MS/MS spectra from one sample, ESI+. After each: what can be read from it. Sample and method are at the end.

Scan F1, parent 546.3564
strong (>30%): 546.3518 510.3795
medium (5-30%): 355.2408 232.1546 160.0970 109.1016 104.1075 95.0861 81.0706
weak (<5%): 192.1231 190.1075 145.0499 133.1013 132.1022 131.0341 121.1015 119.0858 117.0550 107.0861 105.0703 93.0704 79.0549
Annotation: Small ions: 160.0970 C7H14NO3+, 109.1016 C8H13+, 104.1075 C5H14NO+, 95.0861 C7H11+, 81.0706 C6H9+. Formula: undetermined. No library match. tR 644 s.

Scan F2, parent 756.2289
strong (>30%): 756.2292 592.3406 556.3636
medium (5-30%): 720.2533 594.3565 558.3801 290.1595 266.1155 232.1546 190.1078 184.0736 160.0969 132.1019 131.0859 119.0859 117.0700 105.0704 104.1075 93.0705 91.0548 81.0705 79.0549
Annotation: Neutral losses: HCl to 720.2533. Small ions: 132.1019 C6H14NO2+, 131.0859 C10H11+, 119.0859 C9H11+, 117.0700 C9H9+, 105.0704 C8H9+, 104.1075 C5H14NO+, 93.0705 C7H9+, 91.0548 C7H7+, 81.0705 C6H9+, 79.0549 C6H7+. Formula: undetermined. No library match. tR 646 s.

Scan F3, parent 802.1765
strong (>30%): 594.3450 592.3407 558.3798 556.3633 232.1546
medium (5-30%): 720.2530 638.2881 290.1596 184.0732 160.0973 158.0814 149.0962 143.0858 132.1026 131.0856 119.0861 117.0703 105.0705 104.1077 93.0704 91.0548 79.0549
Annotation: Small ions: 160.0973 C7H14NO3+, 158.0814 C7H12NO3+, 149.0962 C10H13O+, 143.0858 C11H11+, 132.1026 C6H14NO2+, 131.0856 C10H11+, 119.0861 C9H11+, 117.0703 C9H9+, 105.0705 C8H9+, 104.1077 C5H14NO+, 93.0704 C7H9+, 91.0548 C7H7+, 79.0549 C6H7+. Formula: undetermined. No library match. tR 649 s.

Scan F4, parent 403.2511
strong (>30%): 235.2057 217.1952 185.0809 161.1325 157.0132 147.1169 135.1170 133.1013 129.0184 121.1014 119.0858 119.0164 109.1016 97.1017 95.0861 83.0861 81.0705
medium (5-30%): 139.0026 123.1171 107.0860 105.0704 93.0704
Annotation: Small ions: 161.1325 C12H17+, 147.1169 C11H15+, 135.1170 C10H15+, 133.1013 C10H13+, 123.1171 C9H15+, 121.1014 C9H13+, 119.0858 C9H11+, 109.1016 C8H13+, 107.0860 C8H11+, 105.0704 C8H9+, 97.1017 C7H13+, 95.0861 C7H11+, 93.0704 C7H9+, 83.0861 C6H11+, 81.0705 C6H9+. Ranked ion formulas (unconfirmed): C21H39O5S+, score 0.39. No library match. tR 650 s.

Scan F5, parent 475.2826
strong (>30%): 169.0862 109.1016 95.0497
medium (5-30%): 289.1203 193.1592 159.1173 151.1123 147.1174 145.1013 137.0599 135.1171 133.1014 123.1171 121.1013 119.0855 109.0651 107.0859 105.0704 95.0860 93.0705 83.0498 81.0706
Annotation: Ranked ion formulas (unconfirmed): C24H44O7P+, score 0.82. The first would be C24H43O7P as [M+H]+. Under C24H44O7P+: peaks explained: 289.1203 C13H22O5P+, 193.1592 C13H21O+, 169.0862 C9H13O3+, 159.1173 C12H15+, 151.1123 C10H15O+, 147.1174 C11H15+, 145.1013 C11H13+, 137.0599 C8H9O2+, 135.1171 C10H15+, 133.1014 C10H13+, 123.1171 C9H15+, 121.1013 C9H13+, 119.0855 C9H11+, 109.1016 C8H13+, 109.0651 C7H9O+, 107.0859 C8H11+, 105.0704 C8H9+, 95.0860 C7H11+, 95.0497 C6H7O+, 93.0705 C7H9+, 83.0498 C5H7O+, 81.0706 C6H9+. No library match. tR 658 s.

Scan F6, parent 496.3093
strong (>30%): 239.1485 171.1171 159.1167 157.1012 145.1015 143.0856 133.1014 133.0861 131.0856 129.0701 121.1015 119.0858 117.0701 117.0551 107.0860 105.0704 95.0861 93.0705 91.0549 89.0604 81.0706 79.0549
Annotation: Tentative composition C27H46NO5S+. tR 664 s.
Peak formulas, by exact mass: 171.1171 C13H15+; 159.1167 C12H15+; 157.1012 C12H13+; 145.1015 C11H13+; 143.0856 C11H11+; 133.1014 C10H13+; 131.0856 C10H11+; 129.0701 C10H9+; 121.1015 C9H13+; 119.0858 C9H11+; 117.0701 C9H9+; 117.0551 C5H9O3+; 107.0860 C8H11+; 105.0704 C8H9+; 95.0861 C7H11+; 93.0705 C7H9+; 91.0549 C7H7+; 81.0706 C6H9+; 79.0549 C6H7+

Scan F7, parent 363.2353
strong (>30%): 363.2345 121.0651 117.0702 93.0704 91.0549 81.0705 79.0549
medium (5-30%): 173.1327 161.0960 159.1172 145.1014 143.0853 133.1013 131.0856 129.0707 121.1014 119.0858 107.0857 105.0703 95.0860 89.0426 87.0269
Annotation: Ranked ion formulas (unconfirmed): C22H35O2S+, score 0.87. Under C22H35O2S+: assigned ions: 173.1327 C13H17+, 161.0960 C11H13O+, 159.1172 C12H15+, 145.1014 C11H13+, 143.0853 C11H11+, 133.1013 C10H13+, 131.0856 C10H11+, 129.0707 C10H9+, 121.1014 C9H13+, 121.0651 C8H9O+, 119.0858 C9H11+, 117.0702 C9H9+, 107.0857 C8H11+, 105.0703 C8H9+, 95.0860 C7H11+, 93.0704 C7H9+, 91.0549 C7H7+, 89.0426 C4H9S+, 87.0269 C4H7S+, 81.0705 C6H9+, 79.0549 C6H7+. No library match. tR 672 s.

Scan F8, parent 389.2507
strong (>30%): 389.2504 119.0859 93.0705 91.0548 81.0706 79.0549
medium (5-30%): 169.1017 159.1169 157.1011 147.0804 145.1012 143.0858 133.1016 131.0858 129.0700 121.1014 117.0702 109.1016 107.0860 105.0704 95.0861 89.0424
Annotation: Small ions: 169.1017 C13H13+, 159.1169 C12H15+, 157.1011 C12H13+, 145.1012 C11H13+, 143.0858 C11H11+, 133.1016 C10H13+, 131.0858 C10H11+, 129.0700 C10H9+, 121.1014 C9H13+, 119.0859 C9H11+, 117.0702 C9H9+, 109.1016 C8H13+, 107.0860 C8H11+, 105.0704 C8H9+, 95.0861 C7H11+, 93.0705 C7H9+, 91.0548 C7H7+, 81.0706 C6H9+, 79.0549 C6H7+. Ranked ion formulas (unconfirmed): C24H37O2S+, score 0.14; C18H38NaO7+, score 0.10. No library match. tR 677 s.

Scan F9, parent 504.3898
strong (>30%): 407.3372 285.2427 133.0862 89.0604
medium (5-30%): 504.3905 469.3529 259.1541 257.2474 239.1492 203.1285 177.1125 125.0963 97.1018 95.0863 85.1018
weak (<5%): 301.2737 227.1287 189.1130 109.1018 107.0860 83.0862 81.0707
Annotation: Tentative composition C27H54NO7+. This spectrum alone may not be enough to confirm it. tR 686 s.
Peak formulas, by exact mass: 504.3905 C27H54NO7+ (precursor); 469.3529 C27H49O6+ loss of H2O + NH3; 407.3372 C22H47O6+ loss of C5H7NO; 301.2737 C18H37O3+; 285.2427 C17H33O3+; 259.1541 C13H23O5+; 257.2474 C16H33O2+; 239.1492 C10H23O6+; 203.1285 C10H19O4+; 189.1130 C9H17O4+; 125.0963 C8H13O+; 109.1018 C8H13+; 107.0860 C8H11+; 97.1018 C7H13+; 95.0863 C7H11+; 85.1018 C6H13+; 83.0862 C6H11+

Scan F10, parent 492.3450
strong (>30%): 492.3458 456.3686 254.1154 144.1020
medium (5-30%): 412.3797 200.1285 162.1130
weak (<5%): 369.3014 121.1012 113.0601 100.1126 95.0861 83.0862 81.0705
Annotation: Neutral losses: HCl to 456.3686. Small ions: 162.1130 C7H16NO3+, 144.1020 C7H14NO2+. Formula: undetermined. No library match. tR 697 s.

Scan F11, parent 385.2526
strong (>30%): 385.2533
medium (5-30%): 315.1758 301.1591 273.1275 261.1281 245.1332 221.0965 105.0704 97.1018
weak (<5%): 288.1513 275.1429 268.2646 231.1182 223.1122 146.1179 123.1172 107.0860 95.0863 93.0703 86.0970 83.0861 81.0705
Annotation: Small ions: 146.1179 C7H16NO2+, 123.1172 C9H15+, 107.0860 C8H11+, 105.0704 C8H9+, 97.1018 C7H13+, 95.0863 C7H11+, 93.0703 C7H9+, 86.0970 C5H12N+, 83.0861 C6H11+, 81.0705 C6H9+. Ranked ion formulas (unconfirmed): C20H37N2O3S+, score 0.11. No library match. tR 701 s.

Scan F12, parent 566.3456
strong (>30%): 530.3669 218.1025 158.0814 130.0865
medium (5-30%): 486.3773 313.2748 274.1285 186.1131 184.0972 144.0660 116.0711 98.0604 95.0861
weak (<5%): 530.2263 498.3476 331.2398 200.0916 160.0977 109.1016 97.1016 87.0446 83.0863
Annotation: Ranked ion formulas (unconfirmed): C27H53NO9P+, score 0.58. The first would be C27H52NO9P as [M+H]+. Under C27H53NO9P+: main product ions: 331.2398 C18H36O3P+, 313.2748 C19H37O3+, 274.1285 C12H20NO6+, 218.1025 C9H16NO5+, 186.1131 C9H16NO3+, 184.0972 C9H14NO3+, 158.0814 C7H12NO3+, 144.0660 C6H10NO3+, 130.0865 C6H12NO2+, 116.0711 C5H10NO2+, 109.1016 C8H13+, 98.0604 C5H8NO+, 95.0861 C7H11+, 87.0446 C4H7O2+. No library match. tR 704 s.

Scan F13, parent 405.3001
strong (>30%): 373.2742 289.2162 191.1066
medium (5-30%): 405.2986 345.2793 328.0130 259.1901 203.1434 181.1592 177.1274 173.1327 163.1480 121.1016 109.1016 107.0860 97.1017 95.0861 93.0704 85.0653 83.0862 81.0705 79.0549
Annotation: Likely formula C25H40O4 ([M+H]+, ion C25H41O4+). tR 710 s.
Peak formulas, by exact mass: 405.2986 C25H41O4+ (precursor); 373.2742 C24H37O3+ loss of CH4O; 345.2793 C23H37O2+ loss of C2H4O2; 289.2162 C19H29O2+ loss of C6H12O2; 203.1434 C14H19O+; 191.1066 C12H15O2+; 181.1592 C12H21O+; 177.1274 C12H17O+; 173.1327 C13H17+; 163.1480 C12H19+; 121.1016 C9H13+; 109.1016 C8H13+; 107.0860 C8H11+; 97.1017 C7H13+; 95.0861 C7H11+; 93.0704 C7H9+; 85.0653 C5H9O+; 83.0862 C6H11+; 81.0705 C6H9+; 79.0549 C6H7+

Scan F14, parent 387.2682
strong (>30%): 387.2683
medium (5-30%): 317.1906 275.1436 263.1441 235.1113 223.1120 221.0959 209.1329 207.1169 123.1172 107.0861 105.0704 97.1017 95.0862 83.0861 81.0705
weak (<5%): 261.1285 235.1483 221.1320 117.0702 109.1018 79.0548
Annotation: Ranked ion formulas (unconfirmed): C28H35O+, score 0.79. Under C28H35O+: assigned ions: 317.1906 C23H25O+, 275.1436 C20H19O+, 263.1441 C19H19O+, 261.1285 C19H17O+, 235.1483 C18H19+, 223.1120 C16H15O+, 221.0959 C16H13O+, 209.1329 C16H17+, 207.1169 C16H15+, 123.1172 C9H15+, 117.0702 C9H9+, 109.1018 C8H13+, 107.0861 C8H11+, 105.0704 C8H9+, 97.1017 C7H13+, 95.0862 C7H11+, 83.0861 C6H11+, 81.0705 C6H9+, 79.0548 C6H7+. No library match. tR 712 s.

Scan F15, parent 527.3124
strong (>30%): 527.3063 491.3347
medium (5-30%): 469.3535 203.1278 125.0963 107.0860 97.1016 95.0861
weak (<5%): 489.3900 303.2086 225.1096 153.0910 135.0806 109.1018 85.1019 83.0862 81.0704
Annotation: Small ions: 125.0963 C8H13O+, 107.0860 C8H11+, 97.1016 C7H13+, 95.0861 C7H11+. Formula: undetermined. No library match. tR 720 s.

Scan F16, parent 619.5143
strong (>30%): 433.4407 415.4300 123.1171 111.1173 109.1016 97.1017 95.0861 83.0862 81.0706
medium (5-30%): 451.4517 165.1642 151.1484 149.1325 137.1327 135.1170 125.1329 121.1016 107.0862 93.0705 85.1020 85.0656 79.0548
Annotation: Likely formula C35H70O8 ([M+H]+, ion C35H71O8+). tR 722 s.
Peak formulas, by exact mass: 451.4517 C30H59O2+ loss of C5H12O6; 165.1642 C12H21+; 151.1484 C11H19+; 149.1325 C11H17+; 137.1327 C10H17+; 135.1170 C10H15+; 125.1329 C9H17+; 123.1171 C9H15+; 121.1016 C9H13+; 111.1173 C8H15+; 109.1016 C8H13+; 107.0862 C8H11+; 97.1017 C7H13+; 95.0861 C7H11+; 93.0705 C7H9+; 85.1020 C6H13+; 85.0656 C5H9O+; 83.0862 C6H11+; 81.0706 C6H9+; 79.0548 C6H7+

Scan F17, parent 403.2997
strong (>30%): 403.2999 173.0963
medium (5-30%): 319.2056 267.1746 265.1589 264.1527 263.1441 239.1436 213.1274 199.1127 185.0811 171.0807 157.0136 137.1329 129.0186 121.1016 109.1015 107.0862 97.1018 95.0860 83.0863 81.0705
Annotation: Ranked ion formulas (unconfirmed): C29H39O+, score 0.72. Under C29H39O+: main product ions: 319.2056 C23H27O+, 267.1746 C19H23O+, 265.1589 C19H21O+, 263.1441 C19H19O+, 239.1436 C17H19O+, 213.1274 C15H17O+, 199.1127 C14H15O+, 173.0963 C12H13O+, 171.0807 C12H11O+, 137.1329 C10H17+, 121.1016 C9H13+, 109.1015 C8H13+, 107.0862 C8H11+, 97.1018 C7H13+, 95.0860 C7H11+, 83.0863 C6H11+, 81.0705 C6H9+. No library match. tR 733 s.

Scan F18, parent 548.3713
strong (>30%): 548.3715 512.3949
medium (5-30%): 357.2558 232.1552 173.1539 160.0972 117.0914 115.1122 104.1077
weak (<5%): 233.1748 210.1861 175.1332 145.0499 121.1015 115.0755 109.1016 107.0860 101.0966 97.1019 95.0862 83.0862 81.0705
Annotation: Neutral losses: HCl to 512.3949. Small ions: 173.1539 C10H21O2+, 160.0972 C7H14NO3+, 117.0914 C6H13O2+, 115.1122 C7H15O+, 109.1016 C8H13+, 104.1077 C5H14NO+, 95.0862 C7H11+, 83.0862 C6H11+, 81.0705 C6H9+. Formula: undetermined. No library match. tR 739 s.

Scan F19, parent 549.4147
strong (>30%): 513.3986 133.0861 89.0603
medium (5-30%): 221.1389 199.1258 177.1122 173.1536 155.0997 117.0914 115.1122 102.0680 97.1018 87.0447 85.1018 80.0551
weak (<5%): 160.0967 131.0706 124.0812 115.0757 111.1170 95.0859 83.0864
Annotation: Small ions: 133.0861 C6H13O3+, 117.0914 C6H13O2+, 115.1122 C7H15O+, 97.1018 C7H13+, 89.0603 C4H9O2+, 87.0447 C4H7O2+, 85.1018 C6H13+. Formula: undetermined. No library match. tR 739 s.

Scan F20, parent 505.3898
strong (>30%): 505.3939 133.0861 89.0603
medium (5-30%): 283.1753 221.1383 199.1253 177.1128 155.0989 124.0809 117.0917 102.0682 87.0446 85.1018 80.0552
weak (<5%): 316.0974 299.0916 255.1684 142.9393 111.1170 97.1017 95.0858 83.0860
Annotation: Small ions: 133.0861 C6H13O3+, 117.0917 C6H13O2+, 89.0603 C4H9O2+, 87.0446 C4H7O2+, 85.1018 C6H13+. Formula: undetermined. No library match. tR 741 s.

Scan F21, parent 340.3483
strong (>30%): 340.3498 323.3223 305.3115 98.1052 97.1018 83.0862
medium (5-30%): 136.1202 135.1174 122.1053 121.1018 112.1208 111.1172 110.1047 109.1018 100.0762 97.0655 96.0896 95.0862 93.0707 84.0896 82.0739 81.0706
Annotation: Tentative composition C22H44NO+. What was isolated is the M+2 isotope of that ion. tR 747 s.

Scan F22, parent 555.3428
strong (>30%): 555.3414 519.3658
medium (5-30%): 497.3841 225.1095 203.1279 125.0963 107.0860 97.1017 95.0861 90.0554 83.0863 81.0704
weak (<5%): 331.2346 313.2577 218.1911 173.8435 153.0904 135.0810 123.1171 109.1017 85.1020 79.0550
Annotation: Small ions: 125.0963 C8H13O+, 107.0860 C8H11+, 97.1017 C7H13+, 95.0861 C7H11+, 90.0554 C3H8NO2+, 83.0863 C6H11+, 81.0704 C6H9+. Formula: undetermined. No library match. tR 758 s.

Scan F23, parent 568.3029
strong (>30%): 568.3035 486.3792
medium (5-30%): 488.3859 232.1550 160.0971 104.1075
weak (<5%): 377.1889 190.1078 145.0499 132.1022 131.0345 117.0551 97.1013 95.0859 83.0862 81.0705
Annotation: Small ions: 160.0971 C7H14NO3+, 104.1075 C5H14NO+. Formula: undetermined. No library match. tR 767 s.

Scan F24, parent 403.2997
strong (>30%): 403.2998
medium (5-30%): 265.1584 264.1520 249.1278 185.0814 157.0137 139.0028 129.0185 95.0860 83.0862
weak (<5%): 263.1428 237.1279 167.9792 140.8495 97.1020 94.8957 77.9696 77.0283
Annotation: Small ions: 157.0137 C6H5O5+, 97.1020 C7H13+, 95.0860 C7H11+, 83.0862 C6H11+. Formula: undetermined. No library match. tR 776 s.

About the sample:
Source given for the study: environmental samples
Mass spectrometer: Q Exactive
Preparation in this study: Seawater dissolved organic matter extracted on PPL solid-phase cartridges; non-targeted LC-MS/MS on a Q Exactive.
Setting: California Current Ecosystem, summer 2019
Extract: PPL solid-phase extraction
Material: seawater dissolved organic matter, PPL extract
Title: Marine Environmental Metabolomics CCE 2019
